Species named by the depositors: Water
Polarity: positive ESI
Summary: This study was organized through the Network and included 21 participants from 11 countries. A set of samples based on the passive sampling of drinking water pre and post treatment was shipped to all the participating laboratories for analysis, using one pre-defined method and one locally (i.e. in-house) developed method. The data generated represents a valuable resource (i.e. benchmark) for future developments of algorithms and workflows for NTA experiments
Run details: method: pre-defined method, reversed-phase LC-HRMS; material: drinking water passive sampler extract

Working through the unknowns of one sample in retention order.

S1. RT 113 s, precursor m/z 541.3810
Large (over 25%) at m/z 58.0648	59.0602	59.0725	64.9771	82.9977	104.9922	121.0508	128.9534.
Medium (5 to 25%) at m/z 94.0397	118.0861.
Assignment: By mass alone: 118.0861 C5H12NO2+, 94.0397 C4H4N3+, 59.0602 C2H7N2+, 58.0648 C3H8N+. No formula scored well. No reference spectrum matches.

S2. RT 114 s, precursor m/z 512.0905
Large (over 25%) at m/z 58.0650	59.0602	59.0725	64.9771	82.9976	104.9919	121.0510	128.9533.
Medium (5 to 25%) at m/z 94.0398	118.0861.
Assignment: By mass alone: 118.0861 C5H12NO2+, 94.0398 C4H4N3+, 59.0602 C2H7N2+, 58.0650 C3H8N+. No formula scored well. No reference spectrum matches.

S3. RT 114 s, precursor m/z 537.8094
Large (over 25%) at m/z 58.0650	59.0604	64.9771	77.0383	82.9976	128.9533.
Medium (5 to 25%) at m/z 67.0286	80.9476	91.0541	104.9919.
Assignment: By mass alone: 91.0541 C7H7+, 77.0383 C6H5+, 59.0604 C2H7N2+, 58.0650 C3H8N+. No formula scored well. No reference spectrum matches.

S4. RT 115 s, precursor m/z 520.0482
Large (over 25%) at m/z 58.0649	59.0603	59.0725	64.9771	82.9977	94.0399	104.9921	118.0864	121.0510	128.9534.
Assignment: By mass alone: 118.0864 C5H12NO2+, 94.0399 C4H4N3+, 59.0603 C2H7N2+, 58.0649 C3H8N+. No formula scored well. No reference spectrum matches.

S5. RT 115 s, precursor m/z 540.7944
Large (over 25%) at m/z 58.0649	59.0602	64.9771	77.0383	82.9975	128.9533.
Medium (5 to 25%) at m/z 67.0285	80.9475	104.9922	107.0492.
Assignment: By mass alone: 107.0492 C7H7O+, 77.0383 C6H5+, 59.0602 C2H7N2+, 58.0649 C3H8N+. No formula scored well. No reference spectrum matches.

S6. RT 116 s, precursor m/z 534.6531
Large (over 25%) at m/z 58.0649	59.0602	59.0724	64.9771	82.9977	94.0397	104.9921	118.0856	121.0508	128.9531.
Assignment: By mass alone: 94.0397 C4H4N3+, 59.0602 C2H7N2+, 58.0649 C3H8N+. No formula scored well. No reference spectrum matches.

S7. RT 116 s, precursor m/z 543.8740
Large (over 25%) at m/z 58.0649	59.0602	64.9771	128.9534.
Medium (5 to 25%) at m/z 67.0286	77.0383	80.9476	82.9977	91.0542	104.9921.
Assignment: By mass alone: 91.0542 C7H7+, 77.0383 C6H5+, 59.0602 C2H7N2+, 58.0649 C3H8N+. Often a marker: 91.0542 (benzyl or tropylium); isomers are possible. No formula scored well. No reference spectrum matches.

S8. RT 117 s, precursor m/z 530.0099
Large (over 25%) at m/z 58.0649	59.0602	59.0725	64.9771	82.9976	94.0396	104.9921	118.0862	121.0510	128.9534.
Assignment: By mass alone: 118.0862 C5H12NO2+, 94.0396 C4H4N3+, 59.0602 C2H7N2+, 58.0649 C3H8N+. No formula scored well. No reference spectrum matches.

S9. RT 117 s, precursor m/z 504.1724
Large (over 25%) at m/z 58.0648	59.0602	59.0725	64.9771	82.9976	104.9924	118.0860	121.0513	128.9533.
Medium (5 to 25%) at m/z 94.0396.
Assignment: By mass alone: 118.0860 C5H12NO2+, 94.0396 C4H4N3+, 59.0602 C2H7N2+, 58.0648 C3H8N+. No formula scored well. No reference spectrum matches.

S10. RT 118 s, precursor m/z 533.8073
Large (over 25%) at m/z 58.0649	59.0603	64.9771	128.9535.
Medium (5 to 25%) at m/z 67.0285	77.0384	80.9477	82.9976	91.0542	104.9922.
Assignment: By mass alone: 91.0542 C7H7+, 77.0384 C6H5+, 59.0603 C2H7N2+, 58.0649 C3H8N+. Often a marker: 91.0542 (benzyl or tropylium); isomers are possible. No formula scored well. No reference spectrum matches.

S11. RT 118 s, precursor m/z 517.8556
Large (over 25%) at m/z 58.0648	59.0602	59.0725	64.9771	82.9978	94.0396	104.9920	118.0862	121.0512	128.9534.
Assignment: By mass alone: 118.0862 C5H12NO2+, 94.0396 C4H4N3+, 59.0602 C2H7N2+, 58.0648 C3H8N+. No formula scored well. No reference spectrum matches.

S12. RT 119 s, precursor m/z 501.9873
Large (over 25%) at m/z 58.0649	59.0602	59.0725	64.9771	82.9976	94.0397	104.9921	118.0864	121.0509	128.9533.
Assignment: By mass alone: 118.0864 C5H12NO2+, 94.0397 C4H4N3+, 59.0602 C2H7N2+, 58.0649 C3H8N+. No formula scored well. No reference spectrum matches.

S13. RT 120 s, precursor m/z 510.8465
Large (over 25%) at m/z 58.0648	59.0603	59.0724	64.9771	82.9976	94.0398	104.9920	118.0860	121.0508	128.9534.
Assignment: By mass alone: 118.0860 C5H12NO2+, 94.0398 C4H4N3+, 59.0603 C2H7N2+, 58.0648 C3H8N+. No formula scored well. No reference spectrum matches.

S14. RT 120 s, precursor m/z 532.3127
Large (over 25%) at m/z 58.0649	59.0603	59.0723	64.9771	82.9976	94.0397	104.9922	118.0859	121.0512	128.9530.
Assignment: By mass alone: 118.0859 C5H12NO2+, 94.0397 C4H4N3+, 59.0603 C2H7N2+, 58.0649 C3H8N+. No formula scored well. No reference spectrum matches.

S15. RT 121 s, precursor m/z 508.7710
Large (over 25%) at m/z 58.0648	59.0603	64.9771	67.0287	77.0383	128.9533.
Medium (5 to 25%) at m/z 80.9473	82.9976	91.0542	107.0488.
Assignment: By mass alone: 107.0488 C7H7O+, 91.0542 C7H7+, 77.0383 C6H5+, 67.0287 C3H3N2+, 59.0603 C2H7N2+, 58.0648 C3H8N+. Often a marker: 91.0542 (benzyl or tropylium); isomers are possible. No formula scored well. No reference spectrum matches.

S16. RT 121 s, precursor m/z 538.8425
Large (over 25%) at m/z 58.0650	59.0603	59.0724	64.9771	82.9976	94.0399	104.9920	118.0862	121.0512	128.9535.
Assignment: By mass alone: 118.0862 C5H12NO2+, 94.0399 C4H4N3+, 59.0603 C2H7N2+, 58.0650 C3H8N+. No formula scored well. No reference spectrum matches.

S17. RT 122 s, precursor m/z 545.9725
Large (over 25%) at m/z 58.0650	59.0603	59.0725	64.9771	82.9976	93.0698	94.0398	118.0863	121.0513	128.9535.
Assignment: By mass alone: 118.0863 C5H12NO2+, 94.0398 C4H4N3+, 93.0698 C7H9+, 59.0603 C2H7N2+, 58.0650 C3H8N+. No formula scored well. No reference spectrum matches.

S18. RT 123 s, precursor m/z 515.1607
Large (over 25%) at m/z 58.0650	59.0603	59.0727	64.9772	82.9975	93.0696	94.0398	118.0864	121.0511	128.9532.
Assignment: By mass alone: 118.0864 C5H12NO2+, 94.0398 C4H4N3+, 93.0696 C7H9+, 59.0603 C2H7N2+, 58.0650 C3H8N+. No formula scored well. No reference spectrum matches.

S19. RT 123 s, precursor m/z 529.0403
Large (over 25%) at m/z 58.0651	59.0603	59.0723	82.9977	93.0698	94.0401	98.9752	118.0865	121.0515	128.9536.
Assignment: By mass alone: 118.0865 C5H12NO2+, 94.0401 C4H4N3+, 93.0698 C7H9+, 59.0603 C2H7N2+, 58.0651 C3H8N+. No formula scored well. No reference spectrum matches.

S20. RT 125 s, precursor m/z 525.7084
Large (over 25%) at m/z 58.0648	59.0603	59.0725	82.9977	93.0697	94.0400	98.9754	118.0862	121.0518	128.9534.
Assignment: By mass alone: 118.0862 C5H12NO2+, 94.0400 C4H4N3+, 93.0697 C7H9+, 59.0603 C2H7N2+, 58.0648 C3H8N+. No formula scored well. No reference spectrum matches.

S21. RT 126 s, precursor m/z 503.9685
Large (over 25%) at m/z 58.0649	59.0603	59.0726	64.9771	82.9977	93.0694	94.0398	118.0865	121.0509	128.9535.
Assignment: By mass alone: 118.0865 C5H12NO2+, 94.0398 C4H4N3+, 59.0603 C2H7N2+, 58.0649 C3H8N+. No formula scored well. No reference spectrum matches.

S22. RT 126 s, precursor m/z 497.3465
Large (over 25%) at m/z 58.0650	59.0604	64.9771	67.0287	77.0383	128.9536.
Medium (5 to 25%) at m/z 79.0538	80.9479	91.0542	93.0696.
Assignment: By mass alone: 93.0696 C7H9+, 91.0542 C7H7+, 79.0538 C6H7+, 77.0383 C6H5+, 67.0287 C3H3N2+, 59.0604 C2H7N2+, 58.0650 C3H8N+. Often a marker: 91.0542 (benzyl or tropylium); isomers are possible. No formula scored well. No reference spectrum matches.

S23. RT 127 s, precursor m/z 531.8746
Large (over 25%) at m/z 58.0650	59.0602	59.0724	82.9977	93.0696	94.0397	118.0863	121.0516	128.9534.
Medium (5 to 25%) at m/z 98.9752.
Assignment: By mass alone: 118.0863 C5H12NO2+, 94.0397 C4H4N3+, 93.0696 C7H9+, 59.0602 C2H7N2+, 58.0650 C3H8N+. No formula scored well. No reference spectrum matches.

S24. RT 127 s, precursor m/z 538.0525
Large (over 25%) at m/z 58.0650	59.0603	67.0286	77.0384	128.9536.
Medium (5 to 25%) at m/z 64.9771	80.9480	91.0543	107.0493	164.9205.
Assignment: By mass alone: 107.0493 C7H7O+, 91.0543 C7H7+, 77.0384 C6H5+, 59.0603 C2H7N2+, 58.0650 C3H8N+. Often a marker: 91.0543 (benzyl or tropylium); isomers are possible. No formula scored well. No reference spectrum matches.

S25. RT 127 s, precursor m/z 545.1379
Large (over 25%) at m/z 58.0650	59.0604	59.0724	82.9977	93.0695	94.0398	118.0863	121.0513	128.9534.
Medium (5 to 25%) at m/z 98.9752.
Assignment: By mass alone: 118.0863 C5H12NO2+, 94.0398 C4H4N3+, 93.0695 C7H9+, 59.0604 C2H7N2+, 58.0650 C3H8N+. No formula scored well. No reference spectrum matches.

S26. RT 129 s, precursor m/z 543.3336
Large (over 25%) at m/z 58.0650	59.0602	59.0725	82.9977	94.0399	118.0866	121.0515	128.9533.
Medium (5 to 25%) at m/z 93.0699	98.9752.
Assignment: By mass alone: 118.0866 C5H12NO2+, 94.0399 C4H4N3+, 93.0699 C7H9+, 59.0602 C2H7N2+, 58.0650 C3H8N+. No formula scored well. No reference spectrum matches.

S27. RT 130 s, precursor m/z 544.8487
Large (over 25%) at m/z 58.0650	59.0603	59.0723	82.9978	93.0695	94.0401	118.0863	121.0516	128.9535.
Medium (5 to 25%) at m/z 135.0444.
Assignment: By mass alone: 118.0863 C5H12NO2+, 94.0401 C4H4N3+, 93.0695 C7H9+, 59.0603 C2H7N2+, 58.0650 C3H8N+. No formula scored well. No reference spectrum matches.

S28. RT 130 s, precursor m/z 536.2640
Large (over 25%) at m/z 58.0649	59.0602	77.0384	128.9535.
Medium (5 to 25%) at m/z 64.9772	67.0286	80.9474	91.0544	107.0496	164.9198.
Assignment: By mass alone: 107.0496 C7H7O+, 91.0544 C7H7+, 77.0384 C6H5+, 59.0602 C2H7N2+, 58.0649 C3H8N+. Often a marker: 91.0544 (benzyl or tropylium); isomers are possible. No formula scored well. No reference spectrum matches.

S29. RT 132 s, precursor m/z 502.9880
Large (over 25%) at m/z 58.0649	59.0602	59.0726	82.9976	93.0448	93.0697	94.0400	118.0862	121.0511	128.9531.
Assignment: By mass alone: 118.0862 C5H12NO2+, 94.0400 C4H4N3+, 93.0697 C7H9+, 93.0448 C5H5N2+, 59.0602 C2H7N2+, 58.0649 C3H8N+. No formula scored well. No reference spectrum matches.

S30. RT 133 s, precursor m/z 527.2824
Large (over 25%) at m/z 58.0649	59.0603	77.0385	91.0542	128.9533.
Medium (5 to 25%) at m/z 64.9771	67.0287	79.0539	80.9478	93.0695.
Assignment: By mass alone: 93.0695 C7H9+, 91.0542 C7H7+, 79.0539 C6H7+, 77.0385 C6H5+, 67.0287 C3H3N2+, 59.0603 C2H7N2+, 58.0649 C3H8N+. Often a marker: 91.0542 (benzyl or tropylium); isomers are possible. No formula scored well. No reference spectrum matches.

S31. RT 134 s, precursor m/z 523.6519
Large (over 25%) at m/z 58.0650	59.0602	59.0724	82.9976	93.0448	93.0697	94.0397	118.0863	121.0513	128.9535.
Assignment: By mass alone: 118.0863 C5H12NO2+, 94.0397 C4H4N3+, 93.0697 C7H9+, 93.0448 C5H5N2+, 59.0602 C2H7N2+, 58.0650 C3H8N+. No formula scored well. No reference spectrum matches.

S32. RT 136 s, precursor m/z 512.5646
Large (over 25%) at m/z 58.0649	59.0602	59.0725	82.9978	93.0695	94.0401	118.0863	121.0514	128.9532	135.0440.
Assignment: By mass alone: 118.0863 C5H12NO2+, 94.0401 C4H4N3+, 59.0602 C2H7N2+, 58.0649 C3H8N+. No formula scored well. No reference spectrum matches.

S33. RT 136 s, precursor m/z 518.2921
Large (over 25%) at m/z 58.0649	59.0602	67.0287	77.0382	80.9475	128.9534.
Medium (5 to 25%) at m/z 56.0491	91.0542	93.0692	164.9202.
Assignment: By mass alone: 91.0542 C7H7+, 77.0382 C6H5+, 67.0287 C3H3N2+, 59.0602 C2H7N2+, 58.0649 C3H8N+, 56.0491 C3H6N+. Often a marker: 91.0542 (benzyl or tropylium); isomers are possible. No formula scored well. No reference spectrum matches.

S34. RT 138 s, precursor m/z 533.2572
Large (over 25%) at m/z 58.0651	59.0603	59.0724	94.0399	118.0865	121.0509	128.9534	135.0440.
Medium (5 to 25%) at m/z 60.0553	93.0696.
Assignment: By mass alone: 118.0865 C5H12NO2+, 94.0399 C4H4N3+, 93.0696 C7H9+, 59.0603 C2H7N2+, 58.0651 C3H8N+. No formula scored well. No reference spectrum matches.
